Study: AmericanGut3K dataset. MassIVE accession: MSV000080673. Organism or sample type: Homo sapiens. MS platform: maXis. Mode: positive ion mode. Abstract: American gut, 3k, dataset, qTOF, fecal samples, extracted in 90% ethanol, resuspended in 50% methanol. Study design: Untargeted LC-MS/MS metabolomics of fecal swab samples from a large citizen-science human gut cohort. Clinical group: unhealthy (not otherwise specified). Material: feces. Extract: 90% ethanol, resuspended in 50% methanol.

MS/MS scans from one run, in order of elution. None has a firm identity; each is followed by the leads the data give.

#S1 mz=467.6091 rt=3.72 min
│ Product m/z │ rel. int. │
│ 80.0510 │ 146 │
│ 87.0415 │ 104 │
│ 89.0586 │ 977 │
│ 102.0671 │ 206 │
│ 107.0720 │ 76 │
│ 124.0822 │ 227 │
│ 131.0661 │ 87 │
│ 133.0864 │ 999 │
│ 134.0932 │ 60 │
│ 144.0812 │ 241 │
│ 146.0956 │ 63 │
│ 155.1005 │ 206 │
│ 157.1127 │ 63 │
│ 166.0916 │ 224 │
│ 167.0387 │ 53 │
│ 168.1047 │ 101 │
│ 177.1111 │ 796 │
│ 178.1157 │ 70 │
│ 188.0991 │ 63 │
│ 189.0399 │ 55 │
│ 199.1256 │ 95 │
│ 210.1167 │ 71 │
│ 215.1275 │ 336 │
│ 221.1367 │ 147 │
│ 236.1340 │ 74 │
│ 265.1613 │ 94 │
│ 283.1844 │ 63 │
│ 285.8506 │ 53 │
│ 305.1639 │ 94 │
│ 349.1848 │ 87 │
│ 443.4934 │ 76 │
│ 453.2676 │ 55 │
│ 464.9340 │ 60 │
By mass alone: 146.0956 C10H12N+, 144.0812 C10H10N+, 89.0586 C4H9O2+. Commonly read as 89.0586 (polyethylene glycol unit), though other structures fit.

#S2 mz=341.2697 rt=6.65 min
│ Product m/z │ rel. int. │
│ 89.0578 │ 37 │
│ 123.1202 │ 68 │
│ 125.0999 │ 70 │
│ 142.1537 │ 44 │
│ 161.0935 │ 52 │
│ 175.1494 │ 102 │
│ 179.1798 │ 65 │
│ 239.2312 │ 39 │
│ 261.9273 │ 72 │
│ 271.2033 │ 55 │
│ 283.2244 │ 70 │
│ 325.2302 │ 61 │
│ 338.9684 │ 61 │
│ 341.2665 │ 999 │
Ion formula probably C20H37O4+. A better scan would help confirm this.

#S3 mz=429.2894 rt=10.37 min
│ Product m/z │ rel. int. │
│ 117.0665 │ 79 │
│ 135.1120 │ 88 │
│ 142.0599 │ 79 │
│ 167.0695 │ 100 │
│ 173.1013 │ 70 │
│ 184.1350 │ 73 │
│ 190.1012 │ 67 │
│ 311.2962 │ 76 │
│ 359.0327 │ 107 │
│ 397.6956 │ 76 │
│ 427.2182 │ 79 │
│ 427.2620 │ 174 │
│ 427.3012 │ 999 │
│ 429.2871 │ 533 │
By mass alone: 142.0599 C5H8N3O2+, 135.1120 C5H15N2O2+.
